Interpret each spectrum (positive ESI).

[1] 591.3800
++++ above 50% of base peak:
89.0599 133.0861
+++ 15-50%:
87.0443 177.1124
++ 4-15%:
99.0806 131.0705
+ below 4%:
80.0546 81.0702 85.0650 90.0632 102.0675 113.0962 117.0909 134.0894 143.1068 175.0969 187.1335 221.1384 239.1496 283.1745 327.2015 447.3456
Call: Ion C26H56NO13+, likely [M+NH4]+ of C26H52O13; structure open. What was isolated is the M+1 isotope of that ion. Retention 6.5 min.

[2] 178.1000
++++ above 50% of base peak:
97.1013 [C7H13+] 178.0996 [C8H17ClNO+ (precursor)]
+++ 15-50%:
83.0857 [C6H11+] 125.0963
++ 4-15%:
81.0701 [C6H9+] 86.0602 [C4H8NO+] 100.0758 [C5H10NO+] 100.1122 [C6H14N+] 107.0857 142.1229 [C8H16NO+]
+ below 4%:
79.0545 [C6H7+] 83.0494 84.0809 88.0218 88.0759 91.0544 94.0651 119.0494 119.0857 124.1125 136.1121 146.0606
Call: Tentatively 8-chlorooctanamide, NC(=O)CCCCCCCCl (C8H16ClNO, [M+H]+). Likely class: Fatty Acyls. Retention 6.6 min.
Possible structures for C8H16ClNO [M+H]+ (probability): 8-chlorooctanamide, NC(=O)CCCCCCCCl (0.64); none of these (0.36)

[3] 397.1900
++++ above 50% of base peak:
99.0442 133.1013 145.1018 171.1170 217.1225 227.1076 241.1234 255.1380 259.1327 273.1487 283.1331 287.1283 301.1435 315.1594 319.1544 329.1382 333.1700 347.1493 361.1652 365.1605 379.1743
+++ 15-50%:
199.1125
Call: Reads as calcium adduct ion (CaC16H36NO5Cl+). Retention 6.7 min.

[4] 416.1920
++++ above 50% of base peak:
243.1021 261.1125 275.1278 [C16H19O4+] 303.1224 [C17H19O5+] 321.1333 [C17H21O6+] 331.1173 [C18H19O6+] 331.1541 335.1492 [C18H23O6+] 339.1448 [C17H23O7+] 349.1283 [C18H21O7+] 349.1652 353.1596 [C18H25O7+] 363.1429 363.1818 367.1365 381.1506
+++ 15-50%:
229.1225 303.1584 [C18H23O4+] 307.1177 [C16H19O6+] 317.1390 [C18H21O5+] 321.1701 [C18H25O5+] 381.2006
Call: Ion C19H30NO9+, likely [M+NH4]+ of C19H26O9; structure open. Retention 6.4 min.

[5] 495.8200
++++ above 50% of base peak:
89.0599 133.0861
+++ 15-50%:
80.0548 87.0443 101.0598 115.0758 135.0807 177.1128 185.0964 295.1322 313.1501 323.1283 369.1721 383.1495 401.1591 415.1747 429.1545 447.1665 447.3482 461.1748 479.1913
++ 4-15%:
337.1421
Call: Low-mass fragments fit 135.0807 C9H11O+, 133.0861 C6H13O3+, 115.0758 C6H11O2+, 101.0598 C5H9O2+, 89.0599 C4H9O2+, 87.0443 C4H7O2+. Possible markers: 133.0861 (polyethylene glycol unit), 89.0599 (polyethylene glycol unit). No formula scored well. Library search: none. Retention 6.7 min.

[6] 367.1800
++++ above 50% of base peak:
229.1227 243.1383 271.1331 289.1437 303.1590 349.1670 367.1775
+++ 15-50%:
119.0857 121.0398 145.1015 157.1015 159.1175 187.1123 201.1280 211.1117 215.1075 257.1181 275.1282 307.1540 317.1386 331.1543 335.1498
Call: Reads as calcium adduct ion (CaC18H31O5+). Retention 6.6 min.

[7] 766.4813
++++ above 50% of base peak:
87.0443 [C4H7O2+] 89.0599 [C4H9O2+] 133.0861 [C6H13O3+]
+++ 15-50%:
99.0442 [C5H7O2+] 99.0807 [C6H11O+] 131.0705 [C6H11O3+]
++ 4-15%:
81.0703 [C6H9+] 113.0962 [C7H13O+] 117.0547 [C5H9O3+] 143.1075 [C8H15O2+] 175.0970 [C8H15O4+] 177.1125 [C8H17O4+]
+ below 4%:
103.0754 117.0912 187.1338 219.1229 221.1384 239.1496 283.1758 327.2020 447.3456 749.4516
Call: Ion C34H72NO17+, likely [M+NH4]+ of C34H68O17; structure open. Retention 6.6 min.

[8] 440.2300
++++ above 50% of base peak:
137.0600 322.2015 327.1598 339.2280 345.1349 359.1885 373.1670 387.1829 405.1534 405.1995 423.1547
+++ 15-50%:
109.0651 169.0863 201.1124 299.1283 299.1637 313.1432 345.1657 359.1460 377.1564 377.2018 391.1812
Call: Tentative composition C22H34NO8+. A better scan would help confirm this. Retention 6.7 min.

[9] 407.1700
++++ above 50% of base peak:
89.0598 [C4H9O2+] 117.0547 [C5H9O3+] 407.1685 [C21H27O8+ (precursor)]
+++ 15-50%:
99.0806 [C6H11O+] 133.0859 [C6H13O3+] 135.0806 [C9H11O+] 241.1225 [C16H17O2+] 255.1380 [C17H19O2+] 269.1185 [C17H17O3+] 269.1524 283.1329 [C18H19O3+] 283.1693 [C19H23O2+] 297.1481 [C19H21O3+] 301.1432 [C18H21O4+] 311.1276 [C19H19O4+] 315.1272 329.1386 [C19H21O5+] 329.1750 [C20H25O4+] 361.1637 [C20H25O6+] 375.1414 389.1561 389.2070
Call: Tentative composition C21H27O8+. Retention 6.5 min.

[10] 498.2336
++++ above 50% of base peak:
89.0599 [C4H9O2+] 133.0860 [C6H13O3+]
+++ 15-50%:
80.0548 87.0441 [C4H7O2+] 99.0441 [C5H7O2+] 129.0184 [C5H5O4+] 143.0344 [C6H7O4+] 185.0811 [C9H13O4+] 189.0916 [C12H13O2+] 339.1593 [C21H23O4+] 343.1544 357.1736 367.1528 385.1653 [C22H25O6+] 403.1792 413.1591 [C23H25O7+] 417.1946 431.1737 445.1837 447.3471 449.1883 463.1999
Call: Tentative composition C24H36NO10+. Retention 6.6 min.

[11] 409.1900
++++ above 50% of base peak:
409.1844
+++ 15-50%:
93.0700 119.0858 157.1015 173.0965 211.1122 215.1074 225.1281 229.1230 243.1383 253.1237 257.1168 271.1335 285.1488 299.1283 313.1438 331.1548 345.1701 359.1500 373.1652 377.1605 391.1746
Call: Reads as calcium adduct ion (CaC17H36NO5Cl+). Retention 6.6 min.

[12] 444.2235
++++ above 50% of base peak:
271.1330 313.1430 [C19H21O4+] 317.1385 [C18H21O5+] 331.1543 [C19H23O5+] 349.1277 [C18H21O7+] 349.1656 [C19H25O6+] 359.1495 [C20H23O6+] 363.1820 377.1623 391.1766 [C21H27O7+] 395.1753 409.1469 409.1942
+++ 15-50%:
203.1069 [C13H15O2+] 229.1223 [C15H17O2+] 289.1433 299.1276 [C18H19O4+] 303.1279 303.1590 [C18H23O4+] 331.1169 [C18H19O6+] 335.1491 [C18H23O6+] 363.1426
Call: Ion C21H34NO9+, likely [M+NH4]+ of C21H30O9; structure open. Retention 6.6 min.

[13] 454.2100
++++ above 50% of base peak:
313.1433 [C19H21O4+] 341.1388 [C20H21O5+] 359.1500 [C20H23O6+] 373.1641 [C21H25O6+] 391.1736 401.2044 [C19H31NO8+•] 405.1522 419.1642 437.1759
+++ 15-50%:
267.1380 271.1335 [C17H19O3+] 299.1275 327.1287 331.1543 [C19H23O5+] 341.1757 [C21H25O4+] 359.1856 [C21H27O5+] 377.1588 [C20H25O7+] 387.1401 387.1855 401.1504 419.2109 447.3461
Call: Ion formula C22H32NO9+; adduct and structure open. Retention 6.7 min.

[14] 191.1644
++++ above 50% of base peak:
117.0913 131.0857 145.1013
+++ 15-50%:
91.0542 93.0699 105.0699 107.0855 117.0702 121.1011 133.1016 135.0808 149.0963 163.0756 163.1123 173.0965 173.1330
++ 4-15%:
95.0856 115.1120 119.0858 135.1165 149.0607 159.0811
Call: Ion C10H23O3+, likely [M+H]+ of C10H22O3; structure open. Retention 6.7 min.

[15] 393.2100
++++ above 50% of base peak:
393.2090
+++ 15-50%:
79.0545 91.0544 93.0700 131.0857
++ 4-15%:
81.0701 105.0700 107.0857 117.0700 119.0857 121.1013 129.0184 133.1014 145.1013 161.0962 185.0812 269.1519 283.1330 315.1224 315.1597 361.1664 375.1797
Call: Tentative formulas, best first: C22H33O4S+, score 0.68; C16H34NaO9+, score 0.19. If C22H33O4S+: main product ions: 315.1597 C19H23O4+, 185.0812 C9H13O4+, 161.0962 C11H13O+, 145.1013 C11H13+, 133.1014 C10H13+, 131.0857 C10H11+, 129.0184 C5H5O4+, 121.1013 C9H13+, 119.0857 C9H11+, 117.0700 C9H9+, 107.0857 C8H11+, 105.0700 C8H9+, 93.0700 C7H9+, 91.0544 C7H7+, 81.0701 C6H9+, 79.0545 C6H7+. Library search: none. Retention 6.8 min.

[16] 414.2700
++++ above 50% of base peak:
87.0443 [C4H7O2+] 89.0599 [C4H9O2+] 99.0442 [C5H7O2+] 133.0861 [C6H13O3+]
+++ 15-50%:
99.0806 [C6H11O+] 131.0705 [C6H11O3+] 295.1541 301.1432 319.1544 333.1701 347.1492 365.1600 379.1766 397.1894
++ 4-15%:
81.0702 [C6H9+] 117.0547 [C5H9O3+] 177.1126 [C8H17O4+] 217.1226 [C14H17O2+] 245.1174 259.1326 329.1382 361.1648
Call: Tentative composition C18H40NO9+. Retention 6.7 min.

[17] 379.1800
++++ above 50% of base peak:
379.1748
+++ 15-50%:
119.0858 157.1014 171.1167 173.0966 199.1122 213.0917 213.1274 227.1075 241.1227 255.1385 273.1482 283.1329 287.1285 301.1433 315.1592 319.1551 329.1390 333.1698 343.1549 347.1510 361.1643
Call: Reads as calcium adduct ion (CaC16H34NO4Cl+). Retention 6.6 min.

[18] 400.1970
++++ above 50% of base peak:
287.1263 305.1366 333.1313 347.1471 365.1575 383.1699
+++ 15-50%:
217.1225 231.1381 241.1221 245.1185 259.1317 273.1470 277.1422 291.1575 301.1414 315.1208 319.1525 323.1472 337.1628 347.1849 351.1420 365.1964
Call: Ion formula C19H30NO8+; adduct and structure open. A better scan would help confirm this. Retention 6.4 min.

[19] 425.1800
++++ above 50% of base peak:
347.1491 [C19H23O6+] 425.1817 [C21H29O9+ (precursor)]
+++ 15-50%:
93.0699 [C7H9+] 107.0859 [C8H11+] 145.1013 [C11H13+] 157.1015 [C12H13+] 171.1169 [C13H15+] 173.0962 [C12H13O+] 213.1280 [C15H17O+] 227.1079 [C15H15O2+] 241.1235 [C16H17O2+] 269.1175 273.1139 283.1334 [C18H19O3+] 287.1278 [C17H19O4+] 301.1432 [C18H21O4+] 311.1280 [C19H19O4+] 315.1228 [C18H19O5+] 329.1383 [C19H21O5+] 361.1665 375.1411 393.1504
Call: Ion C21H29O9+, likely [M+H]+ of C21H28O9; structure open. A better scan would help confirm this. Retention 6.6 min.

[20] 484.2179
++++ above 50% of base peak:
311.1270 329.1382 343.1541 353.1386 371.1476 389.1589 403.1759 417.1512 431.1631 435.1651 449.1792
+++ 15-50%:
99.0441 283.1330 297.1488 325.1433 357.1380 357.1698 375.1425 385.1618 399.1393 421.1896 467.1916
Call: Ion C23H34NO10+, likely [M+NH4]+ of C23H30O10; structure open. Retention 6.4 min.

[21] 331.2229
++++ above 50% of base peak:
117.0658 [C4H9N2O2+] 271.1538 [C14H23O5+] 313.2129 [C16H29N2O4+]
+++ 15-50%:
81.0701 [C6H9+] 93.0699 [C7H9+] 95.0857 [C7H11+] 100.0395 [C4H6NO2+] 105.0702 [C8H9+] 119.0863 [C9H11+] 133.1015 [C10H13+] 135.0776 [C4H11N2O3+] 155.0708 [C8H11O3+] 157.1017 [C12H13+] 175.1119 [C12H15O+] 183.1163 [C14H15+] 203.1064 [C13H15O2+] 211.1120 295.2029 [C16H27N2O3+] 299.1313 313.1433 313.1795 331.2201 [C16H31N2O5+ (precursor)]
Call: Ion C16H31N2O5+, likely [M+H]+ of C16H30N2O5; structure open. Likely class: Carboxylic acids and derivatives. A better scan would help confirm this. Retention 6.7 min.

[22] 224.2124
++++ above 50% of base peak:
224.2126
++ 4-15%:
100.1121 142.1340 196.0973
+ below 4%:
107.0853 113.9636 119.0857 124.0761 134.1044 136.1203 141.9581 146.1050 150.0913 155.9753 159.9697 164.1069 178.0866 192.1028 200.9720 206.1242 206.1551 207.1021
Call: Low-mass fragments fit 142.1340 C7H16N3+, 107.0853 C8H11+, 100.1121 C6H14N+. No formula scored well. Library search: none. Retention 6.4 min.

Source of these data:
Source given for the study: environmental samples
Instrument: Q Exactive
Study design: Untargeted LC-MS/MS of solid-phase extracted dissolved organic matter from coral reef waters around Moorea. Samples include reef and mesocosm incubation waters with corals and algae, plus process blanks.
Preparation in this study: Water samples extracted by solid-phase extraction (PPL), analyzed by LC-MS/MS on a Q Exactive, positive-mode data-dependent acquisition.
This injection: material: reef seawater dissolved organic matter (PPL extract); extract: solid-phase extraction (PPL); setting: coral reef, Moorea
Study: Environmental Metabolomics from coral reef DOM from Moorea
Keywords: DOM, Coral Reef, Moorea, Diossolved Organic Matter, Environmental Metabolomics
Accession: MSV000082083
